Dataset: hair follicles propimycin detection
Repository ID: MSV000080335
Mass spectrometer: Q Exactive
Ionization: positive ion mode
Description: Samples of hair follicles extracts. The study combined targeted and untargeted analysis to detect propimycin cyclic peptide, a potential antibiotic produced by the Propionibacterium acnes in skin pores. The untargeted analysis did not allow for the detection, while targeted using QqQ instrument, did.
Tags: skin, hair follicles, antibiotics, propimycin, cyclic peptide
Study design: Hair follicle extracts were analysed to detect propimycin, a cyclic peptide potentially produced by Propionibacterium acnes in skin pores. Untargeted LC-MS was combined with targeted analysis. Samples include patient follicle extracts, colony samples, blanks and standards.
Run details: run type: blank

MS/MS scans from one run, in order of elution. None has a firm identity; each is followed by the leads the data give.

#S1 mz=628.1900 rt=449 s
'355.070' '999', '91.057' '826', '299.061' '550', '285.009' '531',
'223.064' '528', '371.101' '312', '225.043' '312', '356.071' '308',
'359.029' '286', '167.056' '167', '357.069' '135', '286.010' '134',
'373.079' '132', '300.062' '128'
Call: Reads as siloxane background ion.

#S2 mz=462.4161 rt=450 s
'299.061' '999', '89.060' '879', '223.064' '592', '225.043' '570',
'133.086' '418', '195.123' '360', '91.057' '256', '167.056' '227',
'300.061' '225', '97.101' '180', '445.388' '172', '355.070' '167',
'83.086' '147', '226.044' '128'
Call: Neutral losses: NH3 to 445.388. Low-mass fragments fit 97.101 C7H13+, 89.060 C4H9O2+, 83.086 C6H11+. Commonly read as 89.060 (polyethylene glycol unit), though other structures fit.

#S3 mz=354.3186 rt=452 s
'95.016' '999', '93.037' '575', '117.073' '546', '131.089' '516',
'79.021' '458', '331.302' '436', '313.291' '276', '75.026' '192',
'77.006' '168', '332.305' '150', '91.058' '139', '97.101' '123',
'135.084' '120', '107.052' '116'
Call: Low-mass fragments fit 97.101 C7H13+.

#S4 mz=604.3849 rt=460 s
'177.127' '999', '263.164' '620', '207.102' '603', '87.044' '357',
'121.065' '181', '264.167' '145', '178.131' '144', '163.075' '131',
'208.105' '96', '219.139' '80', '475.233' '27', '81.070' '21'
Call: [M+NH4]+ of C34H50O8, probably Cc1cc(CCC(=O)OCCOCCOCCOC(=O)CCc2cc(C)c(O)c(C(C)(C)C)c2)cc(C(C)(C)C)c1O. Likely class: Benzene and substituted derivatives.
Structure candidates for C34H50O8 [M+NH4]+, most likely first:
  85% Cc1cc(CCC(=O)OCCOCCOCCOC(=O)CCc2cc(C)c(O)c(C(C)(C)C)c2)cc(C(C)(C)C)c1O
  15% other
Peak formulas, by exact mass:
  87.044 C4H7O2+
  121.065 C8H9O+
  163.075 C10H11O2+
  177.127 C12H17O+
  207.102 C12H15O3+
  219.139 C14H19O2+
  263.164 C16H23O3+

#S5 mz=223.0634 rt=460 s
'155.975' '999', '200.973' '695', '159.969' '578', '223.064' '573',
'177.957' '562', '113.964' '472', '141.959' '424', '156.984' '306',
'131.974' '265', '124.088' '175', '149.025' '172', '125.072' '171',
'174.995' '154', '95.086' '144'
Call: Reads as inorganic or metal-containing ion.

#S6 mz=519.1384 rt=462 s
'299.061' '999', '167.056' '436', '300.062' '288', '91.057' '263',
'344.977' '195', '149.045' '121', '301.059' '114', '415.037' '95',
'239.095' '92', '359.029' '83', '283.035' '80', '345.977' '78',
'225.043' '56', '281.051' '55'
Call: Reads as siloxane background ion.

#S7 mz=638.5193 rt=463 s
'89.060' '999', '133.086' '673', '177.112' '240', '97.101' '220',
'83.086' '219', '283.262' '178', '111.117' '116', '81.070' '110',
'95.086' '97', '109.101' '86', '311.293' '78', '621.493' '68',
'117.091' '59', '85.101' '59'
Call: Tentatively CCCCCCCCC=CCCCCCCCCOCCOCCOCCOCCOCCOCCOCCOCCO or a related isomer (C34H68O9, [M+NH4]+).
Structure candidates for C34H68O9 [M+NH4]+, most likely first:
  52% CCCCCCCCC=CCCCCCCCCOCCOCCOCCOCCOCCOCCOCCOCCO
  6% CCCCCCCCC=CCCCCCCCCC(O)COCCOCCOCCOCCOCCOCCOCCO
  42% other
Peak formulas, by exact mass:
  81.070 C6H9+
  83.086 C6H11+
  85.101 C6H13+
  95.086 C7H11+
  97.101 C7H13+
  109.101 C8H13+
  111.117 C8H15+
  117.091 C6H13O2+
  283.262 C18H35O2+
  311.293 C20H39O2+
  621.493 C34H69O9+ (loss of NH3)

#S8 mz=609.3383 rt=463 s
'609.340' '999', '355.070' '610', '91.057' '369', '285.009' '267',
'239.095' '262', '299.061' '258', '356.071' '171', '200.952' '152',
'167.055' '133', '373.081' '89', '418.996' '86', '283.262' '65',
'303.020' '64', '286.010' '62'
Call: Composition C34H50NaO8+; not identified further. This ion alone may not settle the call. Much of the strong signal is not assigned to this ion.

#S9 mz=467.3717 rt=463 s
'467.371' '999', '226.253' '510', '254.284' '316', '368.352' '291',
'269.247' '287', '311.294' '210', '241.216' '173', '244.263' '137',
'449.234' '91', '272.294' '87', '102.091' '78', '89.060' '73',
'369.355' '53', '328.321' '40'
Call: Low-mass fragments fit 89.060 C4H9O2+.

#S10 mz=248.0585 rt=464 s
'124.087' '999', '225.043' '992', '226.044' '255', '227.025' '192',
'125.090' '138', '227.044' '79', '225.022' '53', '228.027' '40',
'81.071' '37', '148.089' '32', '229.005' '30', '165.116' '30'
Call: Reads as siloxane background ion.

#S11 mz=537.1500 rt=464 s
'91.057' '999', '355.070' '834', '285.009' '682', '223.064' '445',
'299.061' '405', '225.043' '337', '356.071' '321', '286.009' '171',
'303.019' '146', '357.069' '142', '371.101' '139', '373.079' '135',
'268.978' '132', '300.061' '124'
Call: Reads as siloxane background ion.

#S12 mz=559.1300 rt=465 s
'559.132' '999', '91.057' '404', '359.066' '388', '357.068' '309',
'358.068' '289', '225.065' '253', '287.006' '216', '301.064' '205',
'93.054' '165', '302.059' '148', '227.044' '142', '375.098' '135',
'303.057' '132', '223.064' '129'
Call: Low-mass fragments fit 93.054 C3H9O3+.

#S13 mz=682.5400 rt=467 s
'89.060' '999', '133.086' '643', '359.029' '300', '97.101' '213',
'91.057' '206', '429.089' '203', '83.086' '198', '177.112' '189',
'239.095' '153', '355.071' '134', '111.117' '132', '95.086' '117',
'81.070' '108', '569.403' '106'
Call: Tentatively CCCCCCCCC=CCCCCCCCCOCCOCCOCCOCCOCCOCCOCCOCCOCCO or a related isomer (C36H72O10, [M+NH4]+). Likely class: Organooxygen compounds.
Structure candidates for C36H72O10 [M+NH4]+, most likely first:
  56% CCCCCCCCC=CCCCCCCCCOCCOCCOCCOCCOCCOCCOCCOCCOCCO
  44% other
Peak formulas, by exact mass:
  81.070 C6H9+
  83.086 C6H11+
  95.086 C7H11+
  97.101 C7H13+
  111.117 C8H15+

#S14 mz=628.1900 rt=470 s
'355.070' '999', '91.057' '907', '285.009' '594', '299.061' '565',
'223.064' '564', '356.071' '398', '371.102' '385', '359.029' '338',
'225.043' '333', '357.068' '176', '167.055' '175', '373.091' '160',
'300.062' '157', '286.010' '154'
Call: Reads as siloxane background ion.

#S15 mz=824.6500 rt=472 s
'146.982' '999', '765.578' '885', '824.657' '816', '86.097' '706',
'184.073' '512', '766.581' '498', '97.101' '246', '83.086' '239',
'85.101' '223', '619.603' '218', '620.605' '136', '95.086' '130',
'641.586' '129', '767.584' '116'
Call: Best ion formula, uncertain: C48H91NO7P+. This ion alone may not settle the call.
Peak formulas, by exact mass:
  83.086 C6H11+
  85.101 C6H13+
  86.097 C5H12N+
  95.086 C7H11+
  97.101 C7H13+
  184.073 C5H15NO4P+
  619.603 C41H79O3+
  641.586 C43H77O3+
  765.578 C45H82O7P+ (loss of C3H9N)
  766.581 C44H81NO7P+ (loss of C4H10)
  824.657 precursor

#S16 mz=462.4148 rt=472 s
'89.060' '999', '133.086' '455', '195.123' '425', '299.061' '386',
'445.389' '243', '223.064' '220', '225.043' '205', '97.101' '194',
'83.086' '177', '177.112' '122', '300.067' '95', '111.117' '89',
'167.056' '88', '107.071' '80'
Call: Neutral losses: NH3 to 445.389. Low-mass fragments fit 111.117 C8H15+, 97.101 C7H13+, 89.060 C4H9O2+, 83.086 C6H11+. Commonly read as 89.060 (polyethylene glycol unit), though other structures fit.

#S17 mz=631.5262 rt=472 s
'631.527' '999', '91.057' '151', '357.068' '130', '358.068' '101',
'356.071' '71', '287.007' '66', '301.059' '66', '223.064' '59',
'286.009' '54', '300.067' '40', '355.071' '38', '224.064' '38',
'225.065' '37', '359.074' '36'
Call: Unassigned.

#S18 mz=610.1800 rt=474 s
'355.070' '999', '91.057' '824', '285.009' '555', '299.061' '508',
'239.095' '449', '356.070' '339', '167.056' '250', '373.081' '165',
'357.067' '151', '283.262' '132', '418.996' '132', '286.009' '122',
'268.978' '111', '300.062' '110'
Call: Reads as siloxane background ion.

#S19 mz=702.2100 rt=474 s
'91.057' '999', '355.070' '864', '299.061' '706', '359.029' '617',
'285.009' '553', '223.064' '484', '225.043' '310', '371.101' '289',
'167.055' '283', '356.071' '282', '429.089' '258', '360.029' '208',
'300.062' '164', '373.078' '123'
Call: Reads as siloxane background ion.

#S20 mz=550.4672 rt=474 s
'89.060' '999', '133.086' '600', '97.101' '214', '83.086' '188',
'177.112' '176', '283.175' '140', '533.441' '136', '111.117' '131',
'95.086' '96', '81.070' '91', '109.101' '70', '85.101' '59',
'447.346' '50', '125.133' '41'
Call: Tentatively CCCCCCCCC=CCCCCCCCCOCCOCCOCCOCCOCCOCCO or a related isomer (C30H60O7, [M+NH4]+).
Structure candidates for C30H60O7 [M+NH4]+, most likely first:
  57% CCCCCCCCC=CCCCCCCCCOCCOCCOCCOCCOCCOCCO
  43% other
Peak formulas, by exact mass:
  81.070 C6H9+
  83.086 C6H11+
  85.101 C6H13+
  95.086 C7H11+
  97.101 C7H13+
  109.101 C8H13+
  111.117 C8H15+
  125.133 C9H17+
  283.175 C12H27O7+
  533.441 C30H61O7+ (loss of NH3)

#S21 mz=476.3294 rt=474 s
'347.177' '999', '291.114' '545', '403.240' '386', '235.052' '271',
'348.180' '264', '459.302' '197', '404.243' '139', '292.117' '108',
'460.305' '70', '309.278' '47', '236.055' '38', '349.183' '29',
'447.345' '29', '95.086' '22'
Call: Best ion formula, uncertain: C28H47NO3P+.
Structure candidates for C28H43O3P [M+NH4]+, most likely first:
  35% bis(2,4-ditert-butylphenyl) hydrogen phosphite, CC(C)(C)c1ccc(OP(O)Oc2ccc(C(C)(C)C)cc2C(C)(C)C)c(C(C)(C)C)c1
  65% other
Peak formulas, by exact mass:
  291.114 C16H20O3P+
  347.177 C20H28O3P+
  403.240 C24H36O3P+ (loss of C4H11N)
  459.302 C28H44O3P+ (loss of NH3)

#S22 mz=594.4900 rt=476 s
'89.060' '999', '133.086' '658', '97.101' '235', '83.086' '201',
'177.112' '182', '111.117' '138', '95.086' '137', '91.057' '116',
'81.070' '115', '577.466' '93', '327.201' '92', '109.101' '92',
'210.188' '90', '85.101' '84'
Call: Tentatively CCCCCCCCC=CCCCCCCCCOCCOCCOCCOCCOCCOCCOCCO or a related isomer (C32H64O8, [M+NH4]+).
Structure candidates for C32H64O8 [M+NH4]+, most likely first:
  54% CCCCCCCCC=CCCCCCCCCOCCOCCOCCOCCOCCOCCOCCO
  46% other
Peak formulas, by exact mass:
  81.070 C6H9+
  83.086 C6H11+
  85.101 C6H13+
  95.086 C7H11+
  97.101 C7H13+
  109.101 C8H13+
  111.117 C8H15+
  327.201 C14H31O8+
  577.466 C32H65O8+ (loss of NH3)

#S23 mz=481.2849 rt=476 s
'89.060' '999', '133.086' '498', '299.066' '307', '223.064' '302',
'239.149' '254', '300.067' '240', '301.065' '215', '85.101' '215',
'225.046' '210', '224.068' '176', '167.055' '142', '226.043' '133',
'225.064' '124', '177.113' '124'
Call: Low-mass fragments fit 89.060 C4H9O2+, 85.101 C6H13+. Commonly read as 89.060 (polyethylene glycol unit), though other structures fit.

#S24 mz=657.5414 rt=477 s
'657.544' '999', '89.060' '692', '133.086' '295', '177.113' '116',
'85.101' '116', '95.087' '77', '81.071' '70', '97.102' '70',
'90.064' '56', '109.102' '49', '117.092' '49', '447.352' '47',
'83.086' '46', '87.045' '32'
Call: Best ion formula, uncertain: C34H74NO10+. What was isolated is the M+1 isotope of that ion.

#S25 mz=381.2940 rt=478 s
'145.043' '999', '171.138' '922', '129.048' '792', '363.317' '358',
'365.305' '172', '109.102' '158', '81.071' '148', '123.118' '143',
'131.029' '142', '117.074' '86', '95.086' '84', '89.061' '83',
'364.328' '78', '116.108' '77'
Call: Best ion formula, uncertain: C21H42NaO4+. This scan alone may not settle the call.

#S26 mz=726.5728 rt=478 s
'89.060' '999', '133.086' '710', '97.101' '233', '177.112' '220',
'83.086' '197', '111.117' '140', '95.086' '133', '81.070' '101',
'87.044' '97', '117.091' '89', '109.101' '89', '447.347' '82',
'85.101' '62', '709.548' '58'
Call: Tentatively CCCCCCCCC=CCCCCCCCCOCCOCCOCCOCCOCCOCCOCCOCCOCCOCCO or a related isomer (C38H76O11, [M+NH4]+). Likely class: Organooxygen compounds.
Structure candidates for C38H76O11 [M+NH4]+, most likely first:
  61% CCCCCCCCC=CCCCCCCCCOCCOCCOCCOCCOCCOCCOCCOCCOCCOCCO
  39% other
Peak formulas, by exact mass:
  81.070 C6H9+
  83.086 C6H11+
  85.101 C6H13+
  87.044 C4H7O2+
  95.086 C7H11+
  97.101 C7H13+
  109.101 C8H13+
  111.117 C8H15+
  117.091 C6H13O2+
  709.548 C38H77O11+ (loss of NH3)

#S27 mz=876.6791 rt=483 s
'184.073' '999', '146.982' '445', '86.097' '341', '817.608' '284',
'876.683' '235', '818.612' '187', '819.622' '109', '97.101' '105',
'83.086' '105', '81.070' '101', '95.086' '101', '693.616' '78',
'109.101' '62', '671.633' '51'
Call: Best ion formula, uncertain: C50H96NNaO7P+.
Peak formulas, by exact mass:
  81.070 C6H9+
  83.086 C6H11+
  86.097 C5H12N+
  95.086 C7H11+
  97.101 C7H13+
  109.101 C8H13+
  146.982 C2H5NaO4P+
  817.608 C47H87NaO7P+ (loss of C3H9N)
  818.612 C46H86NNaO7P+ (loss of C4H10)
  819.622 C47H89NaO7P+ (loss of C3H7N)
  876.683 precursor

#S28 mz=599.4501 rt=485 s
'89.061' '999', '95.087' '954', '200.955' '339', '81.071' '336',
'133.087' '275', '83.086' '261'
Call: Tentatively CCCCCCCCC=CCCCCCCCCOCCOCCOCCOCCOCCOCCOCCO or a related isomer (C32H64O8, [M+Na]+). Likely class: Organooxygen compounds. This ion alone may not settle the call.
Peak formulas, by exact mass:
  81.071 C6H9+
  83.086 C6H11+
  95.087 C7H11+

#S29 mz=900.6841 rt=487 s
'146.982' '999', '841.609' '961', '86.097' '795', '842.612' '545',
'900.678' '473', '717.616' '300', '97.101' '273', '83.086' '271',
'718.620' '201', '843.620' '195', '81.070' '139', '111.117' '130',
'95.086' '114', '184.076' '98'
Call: Likely the lipid PC O-44:5 (C52H96NO7P, [M+Na]+). This ion alone may not settle the call.
Peak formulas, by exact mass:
  81.070 C6H9+
  83.086 C6H11+
  86.097 C5H12N+
  95.086 C7H11+
  97.101 C7H13+
  111.117 C8H15+
  146.982 C2H5NaO4P+
  184.076 C12H10NO+
  841.609 C49H87NaO7P+ (loss of C3H9N)
  843.620 C49H89NaO7P+ (loss of C3H7N)
  900.678 precursor
